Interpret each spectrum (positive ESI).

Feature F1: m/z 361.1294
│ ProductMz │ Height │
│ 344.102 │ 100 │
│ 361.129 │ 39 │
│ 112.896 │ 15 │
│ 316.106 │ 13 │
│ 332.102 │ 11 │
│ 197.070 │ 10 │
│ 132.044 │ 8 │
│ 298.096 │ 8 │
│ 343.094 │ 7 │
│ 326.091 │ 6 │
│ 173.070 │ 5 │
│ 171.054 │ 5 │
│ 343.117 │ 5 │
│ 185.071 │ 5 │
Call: Likely formula C20H16N4O3 ([M+H]+, ion C20H17N4O3+). Confidence 0.84. RT = 1.9 min.
Peaks:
  m/z 361.129 precursor
  m/z 344.102 C20H14N3O3+ (NH3 lost)
  m/z 332.102 C19H14N3O3+ (CH3N lost)
  m/z 197.070 C12H9N2O+ (C8H8N2O2 lost)
  m/z 185.071 C11H9N2O+ (C9H8N2O2 lost)
  m/z 173.070 C10H9N2O+ (C10H8N2O2 lost)
  m/z 171.054 C10H7N2O+ (C10H10N2O2 lost)
  m/z 132.044 C8H6NO+

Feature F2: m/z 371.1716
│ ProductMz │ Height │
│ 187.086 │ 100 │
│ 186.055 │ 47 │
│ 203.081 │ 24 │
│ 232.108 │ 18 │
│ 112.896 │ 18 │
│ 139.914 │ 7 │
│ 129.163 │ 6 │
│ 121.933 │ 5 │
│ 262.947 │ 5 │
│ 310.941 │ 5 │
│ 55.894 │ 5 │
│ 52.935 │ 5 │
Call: Ion formula probably C19H23N4O4+. Confidence 0.79. RT = 2.0 min.
Peaks:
  m/z 232.108 C12H14N3O2+ (C7H9NO2 lost)
  m/z 203.081 C11H11N2O2+ (C8H12N2O2 lost)
  m/z 187.086 C11H11N2O+ (C8H12N2O3 lost)
  m/z 186.055 C11H8NO2+ (C8H15N3O2 lost)

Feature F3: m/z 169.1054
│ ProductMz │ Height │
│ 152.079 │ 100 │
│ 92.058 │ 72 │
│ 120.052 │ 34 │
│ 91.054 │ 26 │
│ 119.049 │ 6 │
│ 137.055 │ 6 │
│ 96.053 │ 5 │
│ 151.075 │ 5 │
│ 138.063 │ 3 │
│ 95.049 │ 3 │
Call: Ion formula C9H14NO2+; adduct and structure open. The selected precursor is its M+1 isotope peak. RT = 2.0 min

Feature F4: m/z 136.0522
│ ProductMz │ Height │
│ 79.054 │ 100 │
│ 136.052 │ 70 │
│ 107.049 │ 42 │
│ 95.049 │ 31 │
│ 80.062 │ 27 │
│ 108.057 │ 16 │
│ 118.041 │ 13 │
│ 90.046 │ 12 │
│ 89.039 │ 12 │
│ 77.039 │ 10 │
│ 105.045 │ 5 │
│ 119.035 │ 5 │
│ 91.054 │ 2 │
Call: Tentative formulas, best first: C4H11NO2P+ (score 0.10, explains 91%). Precursor loses H2O to 118.041, CO to 108.057, CH2O2 to 90.046. Low-mass fragments fit 107.049 C7H7O+, 105.045 C6H5N2+, 95.049 C6H7O+, 89.039 C7H5+, 79.054 C6H7+, 77.039 C6H5+. RT = 2.0 min

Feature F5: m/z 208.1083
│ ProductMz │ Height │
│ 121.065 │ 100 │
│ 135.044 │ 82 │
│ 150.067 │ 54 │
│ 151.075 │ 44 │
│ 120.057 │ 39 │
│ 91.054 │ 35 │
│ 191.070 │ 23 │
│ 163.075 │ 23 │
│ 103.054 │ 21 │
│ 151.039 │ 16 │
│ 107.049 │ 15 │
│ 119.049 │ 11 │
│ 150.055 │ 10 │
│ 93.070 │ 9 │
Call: Likely formula C10H13N3O2 ([M+H]+, ion C10H14N3O2+). Confidence 0.83. RT = 2.0 min.
Peaks:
  m/z 151.075 C9H11O2+ (CH3N3 lost)
  m/z 150.067 C9H10O2+•
  m/z 150.055 C8H8NO2+ (C2H6N2 lost)
  m/z 135.044 C8H7O2+ (C2H7N3 lost)
  m/z 121.065 C8H9O+ (C2H5N3O lost)
  m/z 120.057 C8H8O+•
  m/z 119.049 C8H7O+ (C2H7N3O lost)
  m/z 107.049 C7H7O+ (C3H7N3O lost)
  m/z 103.054 C8H7+ (C2H7N3O2 lost)
  m/z 93.070 C7H9+ (C3H5N3O2 lost)
  m/z 91.054 C7H7+ (C3H7N3O2 lost)

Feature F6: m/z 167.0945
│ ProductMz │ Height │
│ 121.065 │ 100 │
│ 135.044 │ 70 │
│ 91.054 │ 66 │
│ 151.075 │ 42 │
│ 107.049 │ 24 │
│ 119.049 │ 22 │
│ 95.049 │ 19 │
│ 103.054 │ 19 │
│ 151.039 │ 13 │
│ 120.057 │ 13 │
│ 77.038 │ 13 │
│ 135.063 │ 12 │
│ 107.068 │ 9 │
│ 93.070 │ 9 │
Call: Low-mass fragments fit 121.065 C8H9O+, 107.049 C7H7O+, 95.049 C6H7O+, 93.070 C7H9+, 91.054 C7H7+. Often a marker: 91.054 (benzyl or tropylium); isomers are possible. RT = 2.0 min

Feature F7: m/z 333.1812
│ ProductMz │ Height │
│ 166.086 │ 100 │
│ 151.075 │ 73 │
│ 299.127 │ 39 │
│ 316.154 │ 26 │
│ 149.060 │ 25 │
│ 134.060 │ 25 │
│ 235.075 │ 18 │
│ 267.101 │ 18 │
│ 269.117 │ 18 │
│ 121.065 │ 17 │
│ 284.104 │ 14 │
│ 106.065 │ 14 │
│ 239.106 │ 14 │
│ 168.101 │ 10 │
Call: Ion formula probably C18H25N2O4+. Confidence 0.59. RT = 2.0 min.
Peaks:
  m/z 316.154 C18H22NO4+ (NH3 lost)
  m/z 269.117 C17H17O3+ (CH8N2O lost)
  m/z 239.106 C16H15O2+ (C2H10N2O2 lost)
  m/z 168.101 C9H14NO2+ (C9H11NO2 lost)
  m/z 166.086 C9H12NO2+ (C9H13NO2 lost)
  m/z 151.075 C9H11O2+ (C9H14N2O2 lost)
  m/z 149.060 C9H9O2+ (C9H16N2O2 lost)
  m/z 134.060 C8H8NO+ (C10H17NO3 lost)
  m/z 121.065 C8H9O+
  m/z 106.065 C7H8N+

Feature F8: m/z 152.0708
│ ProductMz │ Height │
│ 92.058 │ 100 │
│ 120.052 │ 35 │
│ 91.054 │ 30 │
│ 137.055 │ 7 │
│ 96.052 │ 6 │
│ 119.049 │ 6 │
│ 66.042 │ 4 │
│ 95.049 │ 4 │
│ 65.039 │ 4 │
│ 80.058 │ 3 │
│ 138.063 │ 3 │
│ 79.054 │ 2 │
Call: Ion formula C8H10NO2+; adduct and structure open. Much of the strong signal is not assigned to this ion. RT = 2.1 min

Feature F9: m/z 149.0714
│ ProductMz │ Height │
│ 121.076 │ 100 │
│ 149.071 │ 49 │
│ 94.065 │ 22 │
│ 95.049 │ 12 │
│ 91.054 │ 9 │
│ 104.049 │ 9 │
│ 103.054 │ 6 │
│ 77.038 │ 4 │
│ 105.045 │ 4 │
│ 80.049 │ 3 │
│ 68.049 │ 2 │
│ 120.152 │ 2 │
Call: Likely formula C8H8N2O ([M+H]+, ion C8H9N2O+). Confidence 0.70. RT = 2.1 min.
Peaks:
  m/z 149.071 precursor
  m/z 121.076 C7H9N2+ (CO lost)
  m/z 104.049 C7H6N+ (CH3NO lost)
  m/z 95.049 C6H7O+ (C2H2N2 lost)
  m/z 94.065 C6H8N+ (C2HNO lost)
  m/z 91.054 C7H7+ (CH2N2O lost)
  m/z 77.038 C6H5+ (C2H4N2O lost)

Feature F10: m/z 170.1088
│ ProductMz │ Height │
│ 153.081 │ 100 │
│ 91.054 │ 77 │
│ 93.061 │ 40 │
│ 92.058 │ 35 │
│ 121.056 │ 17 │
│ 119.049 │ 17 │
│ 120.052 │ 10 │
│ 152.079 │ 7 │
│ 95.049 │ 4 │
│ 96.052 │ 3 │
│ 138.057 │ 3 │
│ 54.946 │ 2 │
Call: Ion formula probably C9H14NO2+. The selected precursor is its M+2 isotope peak. RT = 2.1 min

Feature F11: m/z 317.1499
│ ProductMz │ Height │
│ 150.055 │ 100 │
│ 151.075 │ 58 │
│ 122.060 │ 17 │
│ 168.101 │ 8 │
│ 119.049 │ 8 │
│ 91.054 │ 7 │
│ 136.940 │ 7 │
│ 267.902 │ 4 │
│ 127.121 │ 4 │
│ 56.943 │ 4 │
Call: Likely formula C17H20N2O4 ([M+H]+, ion C17H21N2O4+). Confidence 0.81. RT = 2.1 min.
Peaks:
  m/z 168.101 C9H14NO2+ (C8H7NO2 lost)
  m/z 151.075 C9H11O2+ (C8H10N2O2 lost)
  m/z 150.055 C8H8NO2+ (C9H13NO2 lost)
  m/z 122.060 C7H8NO+ (C10H13NO3 lost)
  m/z 119.049 C8H7O+ (C9H14N2O3 lost)
  m/z 91.054 C7H7+

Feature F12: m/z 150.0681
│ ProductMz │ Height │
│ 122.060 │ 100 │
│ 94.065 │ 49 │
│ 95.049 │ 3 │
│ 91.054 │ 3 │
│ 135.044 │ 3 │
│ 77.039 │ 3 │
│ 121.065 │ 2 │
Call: Low-mass fragments fit 94.065 C6H8N+. RT = 2.1 min

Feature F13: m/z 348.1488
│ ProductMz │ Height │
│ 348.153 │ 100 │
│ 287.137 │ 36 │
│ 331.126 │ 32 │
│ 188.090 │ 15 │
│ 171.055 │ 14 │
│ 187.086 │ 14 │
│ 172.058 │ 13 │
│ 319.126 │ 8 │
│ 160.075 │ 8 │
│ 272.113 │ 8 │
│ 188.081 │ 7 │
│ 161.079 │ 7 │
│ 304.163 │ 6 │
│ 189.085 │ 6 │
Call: No confident match or formula. RT = 2.3 min

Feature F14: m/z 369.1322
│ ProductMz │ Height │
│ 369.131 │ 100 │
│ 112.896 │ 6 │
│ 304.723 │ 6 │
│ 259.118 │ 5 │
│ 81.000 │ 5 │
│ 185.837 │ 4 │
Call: Ion formula C20H18N4NaO2+; adduct and structure open. This ion alone may not settle the call. RT = 2.3 min

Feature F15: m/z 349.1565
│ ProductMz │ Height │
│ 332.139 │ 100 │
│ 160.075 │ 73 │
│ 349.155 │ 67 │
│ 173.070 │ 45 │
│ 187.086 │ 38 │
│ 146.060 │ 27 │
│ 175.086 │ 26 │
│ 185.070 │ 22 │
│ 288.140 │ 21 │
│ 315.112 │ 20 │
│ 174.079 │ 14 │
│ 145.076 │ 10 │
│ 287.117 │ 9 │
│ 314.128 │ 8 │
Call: Ion formula probably C15H23N3NaO5+. The selected precursor is its M+1 isotope peak. Confidence 0.64. RT = 2.4 min

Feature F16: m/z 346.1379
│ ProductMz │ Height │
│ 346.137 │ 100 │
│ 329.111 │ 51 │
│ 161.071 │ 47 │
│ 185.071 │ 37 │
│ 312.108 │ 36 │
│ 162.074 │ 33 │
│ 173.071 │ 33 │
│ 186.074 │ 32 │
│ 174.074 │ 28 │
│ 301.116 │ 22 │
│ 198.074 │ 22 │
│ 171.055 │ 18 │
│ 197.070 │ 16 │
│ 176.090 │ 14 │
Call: Ion formula C20H17N4O2+; adduct and structure open. The selected precursor is its M+1 isotope peak. RT = 2.4 min

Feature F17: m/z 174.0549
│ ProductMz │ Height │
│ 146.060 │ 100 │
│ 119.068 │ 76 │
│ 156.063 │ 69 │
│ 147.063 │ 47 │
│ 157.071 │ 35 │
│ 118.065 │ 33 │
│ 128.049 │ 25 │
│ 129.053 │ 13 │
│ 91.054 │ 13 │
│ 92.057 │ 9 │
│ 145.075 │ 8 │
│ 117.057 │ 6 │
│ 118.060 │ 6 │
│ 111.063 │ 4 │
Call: Ion formula C10H8NO2+; adduct and structure open. This ion alone may not settle the call. RT = 2.4 min

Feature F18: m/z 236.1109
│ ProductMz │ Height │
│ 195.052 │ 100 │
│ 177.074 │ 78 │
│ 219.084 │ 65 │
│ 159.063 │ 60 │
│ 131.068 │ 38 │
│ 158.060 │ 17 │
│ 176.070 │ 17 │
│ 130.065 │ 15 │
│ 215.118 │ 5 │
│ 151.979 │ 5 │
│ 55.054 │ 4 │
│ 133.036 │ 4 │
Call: Ion formula C12H15N2O3+; adduct and structure open. The selected precursor is its M+1 isotope peak. RT = 2.4 min

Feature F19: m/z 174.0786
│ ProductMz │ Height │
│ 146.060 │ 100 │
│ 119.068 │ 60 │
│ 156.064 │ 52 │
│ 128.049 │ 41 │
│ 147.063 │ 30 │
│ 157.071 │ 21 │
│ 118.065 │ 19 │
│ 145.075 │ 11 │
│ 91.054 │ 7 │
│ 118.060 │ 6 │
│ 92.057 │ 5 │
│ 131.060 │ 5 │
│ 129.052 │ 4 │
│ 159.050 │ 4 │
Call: Low-mass fragments fit 128.049 C9H6N+. RT = 2.5 min

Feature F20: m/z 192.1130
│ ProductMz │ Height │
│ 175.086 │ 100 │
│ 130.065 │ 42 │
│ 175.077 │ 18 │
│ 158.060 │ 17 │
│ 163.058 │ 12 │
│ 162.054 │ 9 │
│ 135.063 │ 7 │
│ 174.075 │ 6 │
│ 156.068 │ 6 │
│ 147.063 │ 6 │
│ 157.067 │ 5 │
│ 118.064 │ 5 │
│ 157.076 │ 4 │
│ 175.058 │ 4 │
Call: Likely formula C10H13N3O ([M+H]+, ion C10H14N3O+). Confidence 0.84. RT = 2.5 min.
Candidates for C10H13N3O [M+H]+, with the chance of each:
  NCCc1c[nH]c2ccc(O)c(N)c12 (in silico) 7%
  NCCc1c[nH]c2cc(O)c(N)cc12 (in silico) 7%
  5-amino-3-(2-aminoethyl)-1H-indol-4-ol, NCCc1c[nH]c2ccc(N)c(O)c12 4%
  NCCc1c[nH]c2cc(N)c(O)cc12 (in silico) 3%
  none of these 79%
Peaks:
  m/z 175.086 C10H11N2O+ (NH3 lost)
  m/z 157.076 C10H9N2+ (H2O + NH3 lost)
  m/z 130.065 C9H8N+ (CH6N2O lost)
  m/z 118.064 C8H8N+ (C2H6N2O lost)

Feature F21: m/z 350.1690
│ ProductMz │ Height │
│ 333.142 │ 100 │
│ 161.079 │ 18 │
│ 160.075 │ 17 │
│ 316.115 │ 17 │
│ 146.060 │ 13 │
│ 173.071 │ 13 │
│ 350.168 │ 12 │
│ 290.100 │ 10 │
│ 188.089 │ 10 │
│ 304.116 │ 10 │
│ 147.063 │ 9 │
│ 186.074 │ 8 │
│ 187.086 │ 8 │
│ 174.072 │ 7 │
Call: Ion formula probably C20H21N4O2+. The selected precursor is its M+1 isotope peak. RT = 3.0 min

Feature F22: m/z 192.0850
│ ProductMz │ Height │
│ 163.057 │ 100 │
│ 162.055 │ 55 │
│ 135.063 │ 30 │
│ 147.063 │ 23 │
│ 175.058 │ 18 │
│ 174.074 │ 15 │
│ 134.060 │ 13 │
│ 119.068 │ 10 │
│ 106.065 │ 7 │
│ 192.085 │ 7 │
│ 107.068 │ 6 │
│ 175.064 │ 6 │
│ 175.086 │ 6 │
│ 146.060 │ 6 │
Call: Ion formula C10H11N2O2+; adduct and structure open. The selected precursor is its M+1 isotope peak. RT = 3.1 min

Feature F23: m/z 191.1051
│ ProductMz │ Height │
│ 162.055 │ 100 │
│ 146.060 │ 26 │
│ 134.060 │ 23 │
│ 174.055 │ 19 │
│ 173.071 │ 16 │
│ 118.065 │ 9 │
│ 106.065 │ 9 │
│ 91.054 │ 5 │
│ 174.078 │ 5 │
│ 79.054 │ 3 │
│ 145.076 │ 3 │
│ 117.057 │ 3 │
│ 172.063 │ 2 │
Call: Low-mass fragments fit 118.065 C8H8N+, 91.054 C7H7+. RT = 3.3 min

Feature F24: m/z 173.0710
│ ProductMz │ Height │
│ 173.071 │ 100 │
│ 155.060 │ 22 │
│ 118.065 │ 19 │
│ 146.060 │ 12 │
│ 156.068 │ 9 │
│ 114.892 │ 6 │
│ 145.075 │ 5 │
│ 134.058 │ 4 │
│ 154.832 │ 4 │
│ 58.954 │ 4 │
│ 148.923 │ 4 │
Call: Likely formula C10H8N2O ([M+H]+, ion C10H9N2O+). Confidence 0.90. RT = 3.9 min.
Peaks:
  m/z 173.071 precursor
  m/z 156.068 C10H8N2+•
  m/z 155.060 C10H7N2+ (H2O lost)
  m/z 146.060 C9H8NO+ (HCN lost)
  m/z 145.075 C9H9N2+ (CO lost)
  m/z 118.065 C8H8N+ (C2HNO lost)

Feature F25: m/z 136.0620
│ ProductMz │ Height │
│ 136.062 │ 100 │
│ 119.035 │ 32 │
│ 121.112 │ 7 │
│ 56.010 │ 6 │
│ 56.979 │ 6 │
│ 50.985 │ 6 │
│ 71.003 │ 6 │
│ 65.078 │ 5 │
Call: Ion formula C5H6N5+; adduct and structure open. RT = 8.1 min

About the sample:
Acquired on: Thermo Fusion
Sample: method: positive ion mode; material: metabolite standards; run type: standard
Dataset: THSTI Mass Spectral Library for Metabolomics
